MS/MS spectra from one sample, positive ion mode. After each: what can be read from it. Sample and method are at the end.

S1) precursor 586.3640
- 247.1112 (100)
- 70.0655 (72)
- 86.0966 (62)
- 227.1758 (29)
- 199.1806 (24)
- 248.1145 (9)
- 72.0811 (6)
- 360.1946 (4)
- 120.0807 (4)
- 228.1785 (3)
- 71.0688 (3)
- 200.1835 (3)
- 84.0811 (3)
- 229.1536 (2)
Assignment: Ion C28H52N5O6S+, likely [M+H]+ of C28H51N5O6S; structure open. A better scan would help confirm this. Observed at 3.0 min.
Peaks:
360.1946: C16H30N3O4S+
227.1758: C12H23N2O2+
199.1806: C11H23N2O+
86.0966: C5H12N+
72.0811: C4H10N+
70.0655: C4H8N+

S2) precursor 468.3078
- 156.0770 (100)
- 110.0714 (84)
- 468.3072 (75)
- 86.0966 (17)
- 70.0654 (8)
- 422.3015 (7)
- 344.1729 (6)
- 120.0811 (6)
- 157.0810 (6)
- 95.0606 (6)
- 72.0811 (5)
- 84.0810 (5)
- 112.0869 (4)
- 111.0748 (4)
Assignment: Ion C24H42N3O6+, likely [M+H]+ of C24H41N3O6; structure open. A better scan would help confirm this. Observed at 3.0 min.
Peaks:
468.3072: C24H42N3O6+ (precursor)
422.3015: C23H40N3O4+ loss of CH2O2
156.0770: C6H10N3O2+
112.0869: C5H10N3+
110.0714: C5H8N3+
95.0606: C5H7N2+
86.0966: C5H12N+
84.0810: C5H10N+
72.0811: C4H10N+
70.0654: C4H8N+

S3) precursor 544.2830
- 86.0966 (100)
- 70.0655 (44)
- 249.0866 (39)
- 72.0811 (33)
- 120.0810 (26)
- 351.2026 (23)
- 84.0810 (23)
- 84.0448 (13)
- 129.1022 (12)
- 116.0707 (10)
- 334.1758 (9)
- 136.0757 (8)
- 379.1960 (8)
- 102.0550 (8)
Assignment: By mass alone: 116.0707 C5H10NO2+, 102.0550 C4H8NO2+, 86.0966 C5H12N+, 84.0810 C5H10N+, 84.0448 C4H6NO+, 72.0811 C4H10N+, 70.0655 C4H8N+. Possible markers: 86.0966 (leucine or isoleucine immonium), 84.0810 (lysine or pipecolate immonium), 70.0655 (proline immonium). Observed at 3.0 min.

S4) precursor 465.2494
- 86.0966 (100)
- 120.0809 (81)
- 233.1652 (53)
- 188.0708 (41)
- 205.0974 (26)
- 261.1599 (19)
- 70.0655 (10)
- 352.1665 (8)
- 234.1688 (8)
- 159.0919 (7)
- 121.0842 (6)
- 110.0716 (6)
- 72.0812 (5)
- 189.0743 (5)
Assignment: Ion C26H33N4O4+, likely [M+H]+ of C26H32N4O4; structure open. Observed at 3.0 min.
Ranked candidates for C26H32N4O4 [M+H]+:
CCC(C)C(NC(=O)C(N)Cc1ccccc1)C(=O)NC(Cc1c[nH]c2ccccc12)C(=O)O (30%)
CCC(C)C(N)C(=O)NC(Cc1ccccc1)C(=O)NC(Cc1c[nH]c2ccccc12)C(=O)O (5%)
other (65%)
Peaks:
352.1665: C20H22N3O3+
261.1599: C15H21N2O2+
233.1652: C14H21N2O+
205.0974: C11H13N2O2+
188.0708: C11H10NO2+
159.0919: C10H11N2+
110.0716: C5H8N3+
86.0966: C5H12N+
72.0812: C4H10N+
70.0655: C4H8N+

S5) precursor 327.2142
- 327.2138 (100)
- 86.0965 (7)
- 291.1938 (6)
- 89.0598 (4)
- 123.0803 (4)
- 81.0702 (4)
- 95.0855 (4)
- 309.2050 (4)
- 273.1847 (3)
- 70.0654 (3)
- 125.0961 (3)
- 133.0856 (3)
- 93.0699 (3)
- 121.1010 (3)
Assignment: Losses from the precursor: H2O to 309.2050, 2 H2O to 291.1938. By mass alone: 121.1010 C9H13+, 95.0855 C7H11+, 93.0699 C7H9+, 89.0598 C4H9O2+, 86.0965 C5H12N+, 81.0702 C6H9+, 70.0654 C4H8N+. Possible markers: 89.0598 (polyethylene glycol unit), 86.0965 (leucine or isoleucine immonium), 70.0654 (proline immonium). Observed at 3.1 min.

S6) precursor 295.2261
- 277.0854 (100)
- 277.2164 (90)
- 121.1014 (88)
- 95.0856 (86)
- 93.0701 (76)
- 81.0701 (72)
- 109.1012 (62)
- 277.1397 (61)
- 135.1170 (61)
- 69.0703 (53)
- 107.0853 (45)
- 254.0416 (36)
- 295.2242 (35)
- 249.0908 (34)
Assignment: Losses from the precursor: H2O to 277.2164. By mass alone: 135.1170 C10H15+, 121.1014 C9H13+, 109.1012 C8H13+, 107.0853 C8H11+, 95.0856 C7H11+, 93.0701 C7H9+, 81.0701 C6H9+, 69.0703 C5H9+. Observed at 3.1 min.

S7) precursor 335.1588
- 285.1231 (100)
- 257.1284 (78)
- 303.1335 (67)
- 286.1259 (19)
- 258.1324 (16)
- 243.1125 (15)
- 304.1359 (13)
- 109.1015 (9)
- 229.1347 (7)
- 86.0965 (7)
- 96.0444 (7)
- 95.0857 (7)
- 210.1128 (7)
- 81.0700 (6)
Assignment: Best ion formula, uncertain: C17H23N2O5+. Observed at 3.1 min.
Peaks:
303.1335: C16H19N2O4+ loss of CH4O
285.1231: C16H17N2O3+ loss of CH6O2
257.1284: C15H17N2O2+ loss of C2H6O3
243.1125: C14H15N2O2+ loss of C3H8O3
229.1347: C14H17N2O+
210.1128: C11H16NO3+
109.1015: C8H13+
96.0444: C5H6NO+
95.0857: C7H11+
86.0965: C5H12N+
81.0700: C6H9+

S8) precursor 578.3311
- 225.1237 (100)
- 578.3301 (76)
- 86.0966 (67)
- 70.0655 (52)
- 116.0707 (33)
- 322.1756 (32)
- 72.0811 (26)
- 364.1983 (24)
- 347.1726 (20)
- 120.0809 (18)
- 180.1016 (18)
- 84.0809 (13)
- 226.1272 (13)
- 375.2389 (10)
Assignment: By mass alone: 116.0707 C5H10NO2+, 86.0966 C5H12N+, 84.0809 C5H10N+, 72.0811 C4H10N+, 70.0655 C4H8N+. Possible markers: 86.0966 (leucine or isoleucine immonium), 70.0655 (proline immonium). Observed at 3.1 min.

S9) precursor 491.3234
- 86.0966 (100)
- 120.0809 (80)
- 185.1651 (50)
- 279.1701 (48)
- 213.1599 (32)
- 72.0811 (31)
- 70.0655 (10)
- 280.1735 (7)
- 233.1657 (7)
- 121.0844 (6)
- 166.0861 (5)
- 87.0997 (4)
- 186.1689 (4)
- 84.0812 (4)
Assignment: [M+H]+ of C26H42N4O5; a weak lead is CC(C)CC(N)C(=O)NC(CC(C)C)C(=O)NC(C(=O)NC(Cc1ccccc1)C(=O)O)C(C)C or something close to it. Observed at 3.1 min.
Peaks:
279.1701: C15H23N2O3+
233.1657: C14H21N2O+
213.1599: C11H21N2O2+
185.1651: C10H21N2O+
166.0861: C9H12NO2+
86.0966: C5H12N+
84.0812: C5H10N+
72.0811: C4H10N+
70.0655: C4H8N+

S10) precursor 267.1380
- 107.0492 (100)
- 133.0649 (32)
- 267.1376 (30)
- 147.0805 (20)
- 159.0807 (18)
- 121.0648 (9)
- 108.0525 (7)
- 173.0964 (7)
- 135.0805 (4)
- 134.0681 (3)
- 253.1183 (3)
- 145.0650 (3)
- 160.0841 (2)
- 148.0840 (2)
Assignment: Ion C18H19O2+, likely [M+H]+ of C18H18O2; structure open. Observed at 3.2 min.
Ranked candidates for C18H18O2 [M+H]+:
4b,5,6,10b,11,12-hexahydrochrysene-2,8-diol, Oc1ccc2c(c1)CCC1c3ccc(O)cc3CCC21 (8%)
Oc1ccc2c(c1)CCC1(C2)Cc2ccc(O)cc2C1 (5%)
Oc1ccc2c(c1)CC1(CC2)Cc2ccc(O)cc2C1 (4%)
other (83%)
Peaks:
267.1376: C18H19O2+ (precursor)
173.0964: C12H13O+ loss of C6H6O
159.0807: C11H11O+
147.0805: C10H11O+
135.0805: C9H11O+
133.0649: C9H9O+
121.0648: C8H9O+
107.0492: C7H7O+

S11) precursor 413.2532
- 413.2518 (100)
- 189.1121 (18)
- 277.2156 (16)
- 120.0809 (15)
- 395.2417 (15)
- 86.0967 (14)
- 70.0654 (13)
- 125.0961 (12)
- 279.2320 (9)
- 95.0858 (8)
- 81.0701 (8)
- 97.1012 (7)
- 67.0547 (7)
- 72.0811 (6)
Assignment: Losses from the precursor: H2O to 395.2417. By mass alone: 97.1012 C7H13+, 95.0858 C7H11+, 86.0967 C5H12N+, 81.0701 C6H9+, 72.0811 C4H10N+, 70.0654 C4H8N+, 67.0547 C5H7+. Possible markers: 86.0967 (leucine or isoleucine immonium), 70.0654 (proline immonium). Observed at 3.2 min.

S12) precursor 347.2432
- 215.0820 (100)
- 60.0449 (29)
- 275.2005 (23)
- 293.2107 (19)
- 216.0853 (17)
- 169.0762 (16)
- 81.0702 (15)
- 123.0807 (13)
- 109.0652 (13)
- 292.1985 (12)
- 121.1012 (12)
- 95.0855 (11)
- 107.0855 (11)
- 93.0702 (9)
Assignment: Best ion formula, uncertain: C18H35O6+. This spectrum alone may not be enough to confirm it. Some main peaks are unassigned, so the spectrum may be mixed. Observed at 3.2 min.

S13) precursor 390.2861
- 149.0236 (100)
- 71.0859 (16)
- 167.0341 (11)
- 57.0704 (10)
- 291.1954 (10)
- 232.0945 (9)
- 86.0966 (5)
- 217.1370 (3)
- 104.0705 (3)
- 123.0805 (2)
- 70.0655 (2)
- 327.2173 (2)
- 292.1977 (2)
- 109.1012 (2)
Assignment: By mass alone: 86.0966 C5H12N+, 71.0859 C5H11+, 57.0704 C4H9+. Observed at 3.2 min.

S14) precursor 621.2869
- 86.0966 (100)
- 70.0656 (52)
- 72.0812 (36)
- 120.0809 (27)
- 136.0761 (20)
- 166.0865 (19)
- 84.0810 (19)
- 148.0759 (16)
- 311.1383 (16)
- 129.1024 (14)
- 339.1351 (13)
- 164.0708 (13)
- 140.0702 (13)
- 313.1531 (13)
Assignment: By mass alone: 86.0966 C5H12N+, 84.0810 C5H10N+, 72.0812 C4H10N+, 70.0656 C4H8N+. Possible markers: 86.0966 (leucine or isoleucine immonium), 84.0810 (lysine or pipecolate immonium), 70.0656 (proline immonium). Tentative formulas, best first: C27H45N2O14+ (97% of fragment height). Observed at 3.2 min.

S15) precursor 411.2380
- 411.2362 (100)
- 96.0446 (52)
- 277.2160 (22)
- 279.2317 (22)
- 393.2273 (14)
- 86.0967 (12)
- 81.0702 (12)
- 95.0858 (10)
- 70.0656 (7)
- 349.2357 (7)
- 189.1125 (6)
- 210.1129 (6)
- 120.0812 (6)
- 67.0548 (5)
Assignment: Losses from the precursor: H2O to 393.2273. By mass alone: 95.0858 C7H11+, 86.0967 C5H12N+, 81.0702 C6H9+, 70.0656 C4H8N+, 67.0548 C5H7+. Possible markers: 86.0967 (leucine or isoleucine immonium). Tentative formulas, best first: C23H31N4O3+ (100% of fragment height). Observed at 3.2 min.

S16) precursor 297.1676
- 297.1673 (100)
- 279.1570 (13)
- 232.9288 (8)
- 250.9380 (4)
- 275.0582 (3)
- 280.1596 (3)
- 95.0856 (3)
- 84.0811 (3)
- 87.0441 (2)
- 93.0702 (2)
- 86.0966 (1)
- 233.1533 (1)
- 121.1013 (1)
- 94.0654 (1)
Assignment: Losses from the precursor: H2O to 279.1570. By mass alone: 121.1013 C9H13+, 95.0856 C7H11+, 94.0654 C6H8N+, 93.0702 C7H9+, 87.0441 C4H7O2+, 86.0966 C5H12N+, 84.0811 C5H10N+. Possible markers: 84.0811 (lysine or pipecolate immonium). Observed at 3.2 min.

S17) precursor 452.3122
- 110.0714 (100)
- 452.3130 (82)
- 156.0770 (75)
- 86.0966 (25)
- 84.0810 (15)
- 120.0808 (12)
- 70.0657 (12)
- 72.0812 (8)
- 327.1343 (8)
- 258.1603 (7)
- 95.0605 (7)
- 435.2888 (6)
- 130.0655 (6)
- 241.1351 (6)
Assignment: Ion C24H42N3O5+, likely [M+H]+ of C24H41N3O5; structure open. Observed at 3.2 min.
Ranked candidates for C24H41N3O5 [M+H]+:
O=C(O)CCCCCCCCCCCCCCCCC(=O)NC(Cc1cnc[nH]1)C(=O)O (in silico) (7%)
O=C(CCCCCCCC1OC1CCCCCCCCO)NC(Cc1cnc[nH]1)C(=O)O (in silico) (5%)
other (88%)
Peaks:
452.3130: C24H42N3O5+ (precursor)
435.2888: C24H39N2O5+ loss of NH3
241.1351: C15H17N2O+
156.0770: C6H10N3O2+
130.0655: C9H8N+
110.0714: C5H8N3+
95.0605: C5H7N2+
86.0966: C5H12N+
84.0810: C5H10N+
72.0812: C4H10N+
70.0657: C4H8N+

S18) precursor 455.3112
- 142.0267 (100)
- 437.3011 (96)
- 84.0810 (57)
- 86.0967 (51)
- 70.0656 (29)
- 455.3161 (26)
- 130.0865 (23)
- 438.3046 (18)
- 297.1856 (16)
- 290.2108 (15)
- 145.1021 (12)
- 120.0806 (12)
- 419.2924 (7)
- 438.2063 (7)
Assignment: Losses from the precursor: H2O to 437.3011. By mass alone: 145.1021 C11H13+, 86.0967 C5H12N+, 84.0810 C5H10N+, 70.0656 C4H8N+. Possible markers: 86.0967 (leucine or isoleucine immonium), 84.0810 (lysine or pipecolate immonium), 70.0656 (proline immonium). Observed at 3.2 min.

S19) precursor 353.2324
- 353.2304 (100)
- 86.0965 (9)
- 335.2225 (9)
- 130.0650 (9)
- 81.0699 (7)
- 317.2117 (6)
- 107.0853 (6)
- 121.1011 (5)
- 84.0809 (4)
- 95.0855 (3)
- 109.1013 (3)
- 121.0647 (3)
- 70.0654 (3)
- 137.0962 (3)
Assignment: Losses from the precursor: H2O to 335.2225, 2 H2O to 317.2117. By mass alone: 130.0650 C9H8N+, 121.1011 C9H13+, 109.1013 C8H13+, 107.0853 C8H11+, 95.0855 C7H11+, 86.0965 C5H12N+, 84.0809 C5H10N+, 81.0699 C6H9+, 70.0654 C4H8N+. Possible markers: 130.0650 (indole methylene), 86.0965 (leucine or isoleucine immonium), 84.0809 (lysine or pipecolate immonium). Tentative formulas, best first: C21H29N4O+ (82% of fragment height). Observed at 3.2 min.

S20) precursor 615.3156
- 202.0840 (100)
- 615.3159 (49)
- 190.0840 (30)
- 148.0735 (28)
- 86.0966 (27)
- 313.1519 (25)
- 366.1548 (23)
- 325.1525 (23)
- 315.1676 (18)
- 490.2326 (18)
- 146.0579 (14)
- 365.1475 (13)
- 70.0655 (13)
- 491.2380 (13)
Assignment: Tentatively Urobilinogen, CCC1=C(C)C(Cc2[nH]c(Cc3[nH]c(CC4NC(=O)C(C)=C4CC)c(C)c3CCC(=O)O)c(CCC(=O)O)c2C)NC1=O (C33H44N4O6, [M+Na]+). Observed at 3.3 min.
Ranked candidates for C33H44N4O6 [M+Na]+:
Urobilinogen, CCC1=C(C)C(Cc2[nH]c(Cc3[nH]c(CC4NC(=O)C(C)=C4CC)c(C)c3CCC(=O)O)c(CCC(=O)O)c2C)NC1=O (63%)
CCC1=C(C)C(Cc2[nH]c(Cc3[nH]c(CC4NC(=O)C(CC)=C4C)c(C)c3CCC(=O)O)c(CCC(=O)O)c2C)NC1=O (4%)
other (33%)
Peaks:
615.3159: C33H44N4NaO6+ (precursor)
491.2380: C28H36NaO6+
202.0840: C10H13NNaO2+
190.0840: C9H13NNaO2+
148.0735: C7H11NNaO+
146.0579: C7H9NNaO+
86.0966: C5H12N+
70.0655: C4H8N+

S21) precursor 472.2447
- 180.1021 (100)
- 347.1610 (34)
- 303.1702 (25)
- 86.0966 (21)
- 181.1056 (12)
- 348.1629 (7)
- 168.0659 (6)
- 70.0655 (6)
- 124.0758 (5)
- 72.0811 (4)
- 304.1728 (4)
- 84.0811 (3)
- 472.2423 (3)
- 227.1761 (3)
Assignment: By mass alone: 86.0966 C5H12N+, 70.0655 C4H8N+. Possible markers: 86.0966 (leucine or isoleucine immonium). Tentative formulas, best first: C25H34N3O6+ (92% of fragment height). Observed at 3.3 min.

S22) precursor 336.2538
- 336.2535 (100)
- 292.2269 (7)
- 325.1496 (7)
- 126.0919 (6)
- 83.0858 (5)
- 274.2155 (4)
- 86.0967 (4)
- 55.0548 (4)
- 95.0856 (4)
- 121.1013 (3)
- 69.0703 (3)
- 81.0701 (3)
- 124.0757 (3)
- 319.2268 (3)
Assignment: Ion C20H34NO3+, likely [M+H]+ of C20H33NO3; structure open. Observed at 3.3 min.
Peaks:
336.2535: C20H34NO3+ (precursor)
319.2268: C20H31O3+ loss of NH3
292.2269: C18H30NO2+ loss of C2H4O
274.2155: C18H28NO+ loss of C2H6O2
126.0919: C7H12NO+
124.0757: C7H10NO+
121.1013: C9H13+
95.0856: C7H11+
86.0967: C5H12N+
83.0858: C6H11+
81.0701: C6H9+
69.0703: C5H9+
55.0548: C4H7+

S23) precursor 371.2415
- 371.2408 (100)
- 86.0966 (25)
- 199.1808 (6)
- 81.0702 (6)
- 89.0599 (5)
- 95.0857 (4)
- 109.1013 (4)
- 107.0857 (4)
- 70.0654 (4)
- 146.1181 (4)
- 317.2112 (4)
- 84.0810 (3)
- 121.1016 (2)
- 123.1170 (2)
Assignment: Losses from the precursor: 3 H2O to 317.2112. By mass alone: 146.1181 C7H16NO2+, 123.1170 C9H15+, 121.1016 C9H13+, 109.1013 C8H13+, 107.0857 C8H11+, 95.0857 C7H11+, 89.0599 C4H9O2+, 86.0966 C5H12N+, 84.0810 C5H10N+, 81.0702 C6H9+, 70.0654 C4H8N+. Possible markers: 89.0599 (polyethylene glycol unit), 86.0966 (leucine or isoleucine immonium), 70.0654 (proline immonium). Observed at 3.3 min.

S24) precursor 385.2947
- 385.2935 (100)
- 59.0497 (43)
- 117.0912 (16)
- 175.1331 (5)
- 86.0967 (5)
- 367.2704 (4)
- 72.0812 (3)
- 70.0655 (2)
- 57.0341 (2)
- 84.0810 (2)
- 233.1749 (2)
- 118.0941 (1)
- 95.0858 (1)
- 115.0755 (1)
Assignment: By mass alone: 86.0967 C5H12N+, 72.0812 C4H10N+, 70.0655 C4H8N+, 59.0497 C3H7O+, 57.0341 C3H5O+. Observed at 3.3 min.

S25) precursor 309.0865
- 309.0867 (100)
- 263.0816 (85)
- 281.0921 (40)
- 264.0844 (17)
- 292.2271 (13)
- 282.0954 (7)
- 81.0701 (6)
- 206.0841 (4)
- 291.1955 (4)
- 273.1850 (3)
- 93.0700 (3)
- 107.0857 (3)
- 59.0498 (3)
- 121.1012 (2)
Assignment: [M+H]+ of C17H12N2O4, probably Flazin, O=C(O)c1cc2c([nH]c3ccccc32)c(-c2ccc(CO)o2)n1. Observed at 3.3 min.
Ranked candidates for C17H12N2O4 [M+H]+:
Flazin, O=C(O)c1cc2c([nH]c3ccccc32)c(-c2ccc(CO)o2)n1 (78%)
other (22%)
Peaks:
309.0867: C17H13N2O4+ (precursor)
281.0921: C16H13N2O3+ loss of CO
263.0816: C16H11N2O2+ loss of CH2O2

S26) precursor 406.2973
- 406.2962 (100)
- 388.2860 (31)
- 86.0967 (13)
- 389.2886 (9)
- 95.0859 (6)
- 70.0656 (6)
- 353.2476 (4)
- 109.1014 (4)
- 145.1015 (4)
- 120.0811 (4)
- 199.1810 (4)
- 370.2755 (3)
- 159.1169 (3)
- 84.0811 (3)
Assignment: Best ion formula, uncertain: C24H40NO4+. A better scan would help confirm this. Observed at 3.3 min.
Ranked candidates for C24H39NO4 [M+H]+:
CC(CCC(=O)O)C1CCC2C3C(=NO)CC4CC(O)CCC4(C)C3CCC12C (11%)
CC(CCC(=O)O)C1CCC2C3NC(=O)CC4CC(O)CCC4(C)C3CCC12C (8%)
CC(CCC(=O)O)C1CCC2C3CCC4CC(O)CCC4(C)C3CC(=O)NC12C (5%)
CC(CCC(=O)O)C1CCC2C3C(N)C(=O)C4CC(O)CCC4(C)C3CCC12C (in silico) (5%)
CC(CCC(=O)O)C1CCC2C1(C)CCC1C3(C)CCC(O)CC3CC(=O)C12N (3%)
other (68%)
Peaks:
406.2962: C24H40NO4+ (precursor)
388.2860: C24H38NO3+ loss of H2O
370.2755: C24H36NO2+ loss of 2 H2O
353.2476: C24H33O2+ loss of 2 H2O + NH3
159.1169: C12H15+
145.1015: C11H13+
109.1014: C8H13+
95.0859: C7H11+
86.0967: C5H12N+
84.0811: C5H10N+
70.0656: C4H8N+

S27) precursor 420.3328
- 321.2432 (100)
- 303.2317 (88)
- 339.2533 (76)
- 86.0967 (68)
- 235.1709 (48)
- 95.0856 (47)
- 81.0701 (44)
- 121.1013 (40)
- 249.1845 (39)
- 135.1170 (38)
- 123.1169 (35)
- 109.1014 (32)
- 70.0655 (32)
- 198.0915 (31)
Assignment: Best ion formula, uncertain: C22H46NO6+. This spectrum alone may not be enough to confirm it. Observed at 3.3 min.
Peaks:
339.2533: C20H35O4+ loss of C2H11NO2
321.2432: C20H33O3+ loss of C2H13NO3
303.2317: C20H31O2+
135.1170: C10H15+
123.1169: C9H15+
121.1013: C9H13+
109.1014: C8H13+
95.0856: C7H11+
81.0701: C6H9+

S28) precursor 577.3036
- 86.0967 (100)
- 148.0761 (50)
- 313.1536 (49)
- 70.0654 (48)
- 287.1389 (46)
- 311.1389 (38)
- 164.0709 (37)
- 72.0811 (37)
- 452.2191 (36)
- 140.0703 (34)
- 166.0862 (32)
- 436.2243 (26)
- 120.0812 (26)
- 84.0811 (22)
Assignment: Best ion formula, uncertain: C32H41N4O6+. Observed at 3.3 min.
Peaks:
452.2191: C25H30N3O5+
436.2243: C25H30N3O4+
313.1536: C18H21N2O3+
311.1389: C18H19N2O3+
287.1389: C16H19N2O3+
166.0862: C9H12NO2+
164.0709: C9H10NO2+
148.0761: C9H10NO+
140.0703: C7H10NO2+
86.0967: C5H12N+
84.0811: C5H10N+
72.0811: C4H10N+
70.0654: C4H8N+

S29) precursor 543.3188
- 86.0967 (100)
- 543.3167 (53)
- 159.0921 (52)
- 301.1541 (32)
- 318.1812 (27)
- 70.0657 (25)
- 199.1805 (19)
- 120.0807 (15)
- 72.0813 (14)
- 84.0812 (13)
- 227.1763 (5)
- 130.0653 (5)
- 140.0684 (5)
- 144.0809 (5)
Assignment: Best ion formula, uncertain: C29H43N4O6+. Another ion of the same compound would help confirm this. Observed at 3.3 min.
Peaks:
543.3167: C29H43N4O6+ (precursor)
318.1812: C17H24N3O3+
301.1541: C17H21N2O3+
227.1763: C12H23N2O2+
199.1805: C11H23N2O+
159.0921: C10H11N2+
144.0809: C10H10N+
130.0653: C9H8N+
86.0967: C5H12N+
84.0812: C5H10N+
72.0813: C4H10N+
70.0657: C4H8N+

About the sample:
Organism: Mus musculus
Acquired on: QExactive
Material: feces
Time: 2 weeks
Strain: DBA/2J
Data set: Mouse Paroxetine administration
